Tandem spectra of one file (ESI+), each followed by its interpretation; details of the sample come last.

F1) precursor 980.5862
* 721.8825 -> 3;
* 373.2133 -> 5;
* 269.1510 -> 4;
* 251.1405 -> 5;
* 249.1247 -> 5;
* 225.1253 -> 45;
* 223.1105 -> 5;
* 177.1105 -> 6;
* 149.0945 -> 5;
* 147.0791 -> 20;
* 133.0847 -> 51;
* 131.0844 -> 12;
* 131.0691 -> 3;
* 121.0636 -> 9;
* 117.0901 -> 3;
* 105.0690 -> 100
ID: Fragments with one fitting formula: 149.0945 C10H13O+, 133.0847 C6H13O3+, 131.0844 C10H11+, 121.0636 C8H9O+, 105.0690 C8H9+. Possible markers: 133.0847 (polyethylene glycol unit). Eluted at 742 s.

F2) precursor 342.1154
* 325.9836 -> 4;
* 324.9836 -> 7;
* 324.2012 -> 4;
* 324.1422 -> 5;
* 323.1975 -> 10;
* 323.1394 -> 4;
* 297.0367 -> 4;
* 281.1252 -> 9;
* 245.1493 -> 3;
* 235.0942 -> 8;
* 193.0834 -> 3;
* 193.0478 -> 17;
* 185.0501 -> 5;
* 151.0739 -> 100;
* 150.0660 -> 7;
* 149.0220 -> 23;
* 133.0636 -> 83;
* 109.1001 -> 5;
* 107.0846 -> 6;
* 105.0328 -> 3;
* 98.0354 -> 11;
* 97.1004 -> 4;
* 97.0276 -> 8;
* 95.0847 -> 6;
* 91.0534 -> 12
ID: Fragments: 193.0478 C10H9O4+, 151.0739 C9H11O2+, 149.0220 C8H5O3+, 133.0636 C9H9O+. Ion formula probably C15H20NO8+. Eluted at 744 s.

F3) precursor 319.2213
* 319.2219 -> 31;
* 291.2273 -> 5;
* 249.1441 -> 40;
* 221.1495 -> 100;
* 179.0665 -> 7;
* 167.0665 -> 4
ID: Likely formula C18H32O3 ([M+Na]+, ion C18H32NaO3+). This scan alone may not settle the call. Eluted at 747 s.

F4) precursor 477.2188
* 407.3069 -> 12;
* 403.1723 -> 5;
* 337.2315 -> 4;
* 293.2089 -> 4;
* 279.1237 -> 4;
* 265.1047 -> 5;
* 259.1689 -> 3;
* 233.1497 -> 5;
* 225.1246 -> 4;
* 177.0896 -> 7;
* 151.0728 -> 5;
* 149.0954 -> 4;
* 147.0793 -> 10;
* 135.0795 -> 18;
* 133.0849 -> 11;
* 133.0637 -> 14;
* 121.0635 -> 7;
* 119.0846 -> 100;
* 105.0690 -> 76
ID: Fragments with one fitting formula: 135.0795 C9H11O+, 133.0849 C6H13O3+, 121.0635 C8H9O+, 119.0846 C9H11+, 105.0690 C8H9+. Eluted at 748 s.

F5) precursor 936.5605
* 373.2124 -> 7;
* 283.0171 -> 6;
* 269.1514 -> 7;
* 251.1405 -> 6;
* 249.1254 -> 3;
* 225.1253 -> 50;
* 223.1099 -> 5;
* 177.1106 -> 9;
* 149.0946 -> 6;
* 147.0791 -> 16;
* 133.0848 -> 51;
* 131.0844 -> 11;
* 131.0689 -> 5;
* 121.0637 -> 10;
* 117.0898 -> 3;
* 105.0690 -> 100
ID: Fragments with one fitting formula: 149.0946 C10H13O+, 133.0848 C6H13O3+, 131.0844 C10H11+, 121.0637 C8H9O+, 105.0690 C8H9+. Possible markers: 133.0848 (polyethylene glycol unit). Eluted at 751 s.

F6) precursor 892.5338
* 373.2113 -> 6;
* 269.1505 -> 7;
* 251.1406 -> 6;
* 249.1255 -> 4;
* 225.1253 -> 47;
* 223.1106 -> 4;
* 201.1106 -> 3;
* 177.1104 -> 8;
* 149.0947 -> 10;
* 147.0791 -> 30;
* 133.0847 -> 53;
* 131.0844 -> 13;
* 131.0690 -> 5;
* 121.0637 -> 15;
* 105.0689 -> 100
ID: Main product ions: 225.1253 C16H17O+, 105.0689 C8H9+. Ion formula probably C48H78NO14+. Eluted at 756 s.
Chance of each structure for C48H74O14 [M+NH4]+: 0.23 CC(c1ccccc1)c1ccc(OCCOCCOCCOCCOCCOCCOCCOCCOCCOCCOCCOCCOCCO)c(C(C)c2ccccc2)c1; 0.77 something else

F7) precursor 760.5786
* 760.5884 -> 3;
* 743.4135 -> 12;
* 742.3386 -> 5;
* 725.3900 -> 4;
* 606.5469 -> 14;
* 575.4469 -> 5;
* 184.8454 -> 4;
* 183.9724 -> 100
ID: Ion formula probably C42H83NO8P+. This scan alone may not settle the call. Some main peaks are unassigned, so the spectrum may be mixed. Eluted at 757 s.

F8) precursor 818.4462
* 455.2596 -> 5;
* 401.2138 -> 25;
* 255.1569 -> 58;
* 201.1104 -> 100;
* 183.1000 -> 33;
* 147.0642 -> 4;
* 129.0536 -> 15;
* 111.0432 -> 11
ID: Main product ions: 401.2138 C20H33O8+, 255.1569 C14H23O4+, 201.1104 C10H17O4+, 183.1000 C10H15O3+. Likely formula C40H64O16 ([M+NH4]+, ion C40H68NO16+). Eluted at 758 s.
Chance of each structure for C40H64O16 [M+NH4]+: 0.36 O=C1CCCCC(=O)OCCCCOC(=O)CCCCC(=O)OCCCCOC(=O)CCCCC(=O)OCCCCOC(=O)CCCCC(=O)OCCCCO1; 0.64 something else

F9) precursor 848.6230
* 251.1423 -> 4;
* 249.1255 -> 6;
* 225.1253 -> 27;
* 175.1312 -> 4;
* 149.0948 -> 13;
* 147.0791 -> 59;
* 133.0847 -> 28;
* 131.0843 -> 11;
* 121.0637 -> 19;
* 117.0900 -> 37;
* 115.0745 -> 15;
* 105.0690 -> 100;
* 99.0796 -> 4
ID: Likely CC(O)COC(C)COC(C)COC(C)COC(C)COC(C)COC(C)COC(C)COC(C)COC(C)COC(C)COC(C)COC(C)COC(C)CO (C42H86O15, [M+NH4]+). This scan alone may not settle the call. Eluted at 760 s.
Chance of each structure for C42H86O15 [M+NH4]+: 0.71 CC(O)COC(C)COC(C)COC(C)COC(C)COC(C)COC(C)COC(C)COC(C)COC(C)COC(C)COC(C)COC(C)COC(C)CO; 0.29 something else

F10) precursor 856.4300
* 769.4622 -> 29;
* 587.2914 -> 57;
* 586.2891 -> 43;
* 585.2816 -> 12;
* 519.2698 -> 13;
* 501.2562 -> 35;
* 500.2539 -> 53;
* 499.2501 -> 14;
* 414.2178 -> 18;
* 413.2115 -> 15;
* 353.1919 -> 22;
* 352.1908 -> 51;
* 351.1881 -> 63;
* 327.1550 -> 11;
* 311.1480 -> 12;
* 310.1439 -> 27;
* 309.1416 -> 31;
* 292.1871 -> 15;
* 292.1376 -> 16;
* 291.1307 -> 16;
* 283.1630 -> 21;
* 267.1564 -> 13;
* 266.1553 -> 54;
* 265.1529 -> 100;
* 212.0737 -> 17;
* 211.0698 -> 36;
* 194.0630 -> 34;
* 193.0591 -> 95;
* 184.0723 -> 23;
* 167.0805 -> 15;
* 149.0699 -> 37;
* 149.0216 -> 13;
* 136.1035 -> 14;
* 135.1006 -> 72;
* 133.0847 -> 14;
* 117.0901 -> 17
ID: Fragments with one fitting formula: 167.0805 C8H11N2O2+, 135.1006 C6H15O3+, 133.0847 C6H13O3+, 117.0901 C6H13O2+. Eluted at 761 s.

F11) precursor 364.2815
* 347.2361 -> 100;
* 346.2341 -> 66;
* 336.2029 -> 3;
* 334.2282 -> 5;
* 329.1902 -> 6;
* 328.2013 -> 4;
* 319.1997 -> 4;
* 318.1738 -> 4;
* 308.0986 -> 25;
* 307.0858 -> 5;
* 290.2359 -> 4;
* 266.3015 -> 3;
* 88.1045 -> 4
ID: Ion formula probably C22H38NO3+. Some main peaks are unassigned, so the spectrum may be mixed. Eluted at 763 s.

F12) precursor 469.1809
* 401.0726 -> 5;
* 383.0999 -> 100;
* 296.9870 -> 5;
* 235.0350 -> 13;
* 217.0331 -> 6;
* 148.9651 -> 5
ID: Ion formula probably C26H29O8+. This ion alone may not settle the call. Some main peaks are unassigned, so the spectrum may be mixed. Eluted at 765 s.

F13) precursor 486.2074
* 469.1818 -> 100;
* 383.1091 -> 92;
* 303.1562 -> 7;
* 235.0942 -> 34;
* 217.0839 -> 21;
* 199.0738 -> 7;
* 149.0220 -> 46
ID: Precursor loses NH3 to 469.1818. Fragment formulas: 469.1818 C26H29O8+, 383.1091 C21H19O7+. Likely formula C26H28O8 ([M+NH4]+, ion C26H32NO8+). Eluted at 765 s.
Chance of each structure for C26H28O8 [M+NH4]+: 0.23 CC1(C)COC(=O)c2ccc(cc2)C(=O)OCC(C)(C)COC(=O)c2ccc(cc2)C(=O)OC1; 0.20 CC1(C)COC(=O)c2cccc(c2)C(=O)OCC(C)(C)COC(=O)c2cccc(c2)C(=O)OC1; 0.17 CC1(C)COC(=O)c2ccccc2C(=O)OCC(C)(C)COC(=O)c2ccccc2C(=O)OC1; 0.04 O=C1OCCCCCOC(=O)c2ccc(cc2)C(=O)OCCCCCOC(=O)c2ccc1cc2; 0.36 something else

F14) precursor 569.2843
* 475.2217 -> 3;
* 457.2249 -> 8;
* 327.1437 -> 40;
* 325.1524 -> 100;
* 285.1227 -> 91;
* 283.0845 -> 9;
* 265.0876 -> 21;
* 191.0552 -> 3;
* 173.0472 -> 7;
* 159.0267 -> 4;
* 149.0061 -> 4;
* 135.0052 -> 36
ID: Ion formula probably C36H41O6+. This scan alone may not settle the call. Some main peaks are unassigned, so the spectrum may be mixed. Eluted at 766 s.

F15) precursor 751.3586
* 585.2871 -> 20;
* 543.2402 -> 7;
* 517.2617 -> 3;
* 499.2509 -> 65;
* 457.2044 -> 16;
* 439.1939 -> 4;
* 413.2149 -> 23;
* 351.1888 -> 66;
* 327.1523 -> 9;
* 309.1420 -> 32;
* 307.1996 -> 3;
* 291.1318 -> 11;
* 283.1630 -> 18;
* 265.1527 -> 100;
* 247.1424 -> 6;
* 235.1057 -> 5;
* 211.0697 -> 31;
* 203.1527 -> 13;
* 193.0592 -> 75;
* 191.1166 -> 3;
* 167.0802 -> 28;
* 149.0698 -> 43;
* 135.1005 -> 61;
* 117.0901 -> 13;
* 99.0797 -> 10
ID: Fragments with one fitting formula: 167.0802 C8H11N2O2+, 135.1005 C6H15O3+, 117.0901 C6H13O2+, 99.0797 C6H11O+. Candidate ion formulas, none certain: C37H55N2O14+, score 0.26. Eluted at 767 s.

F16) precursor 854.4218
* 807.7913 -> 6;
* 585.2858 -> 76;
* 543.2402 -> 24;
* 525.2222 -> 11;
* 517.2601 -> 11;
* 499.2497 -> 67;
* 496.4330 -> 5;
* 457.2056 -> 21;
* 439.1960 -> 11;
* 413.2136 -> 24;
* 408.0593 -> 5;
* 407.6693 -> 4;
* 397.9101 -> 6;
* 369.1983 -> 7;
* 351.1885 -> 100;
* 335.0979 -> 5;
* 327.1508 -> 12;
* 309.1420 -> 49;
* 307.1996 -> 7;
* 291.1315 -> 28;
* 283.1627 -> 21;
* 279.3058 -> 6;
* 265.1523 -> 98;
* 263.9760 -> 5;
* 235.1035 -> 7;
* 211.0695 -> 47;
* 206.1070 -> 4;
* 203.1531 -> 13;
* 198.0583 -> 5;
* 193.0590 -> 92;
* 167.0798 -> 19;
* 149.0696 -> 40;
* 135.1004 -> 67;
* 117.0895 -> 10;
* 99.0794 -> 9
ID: Fragments with one fitting formula: 167.0798 C8H11N2O2+, 135.1004 C6H15O3+, 99.0794 C6H11O+. Eluted at 770 s.

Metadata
Organism: Homo sapiens
MS platform: LTQ Orbitrap Velos
Preparation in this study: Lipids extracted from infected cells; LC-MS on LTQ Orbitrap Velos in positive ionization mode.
Run details: material: cells; treatment: icSARS-CoV delta ORF6 mutant infection; method: lipidomics, positive ionization, LTQ Orbitrap Velos; time: 48 h post-infection; dose: MOI 5; strain: 2B4
Project: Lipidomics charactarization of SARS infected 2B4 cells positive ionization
Tags: proteomics
Accession: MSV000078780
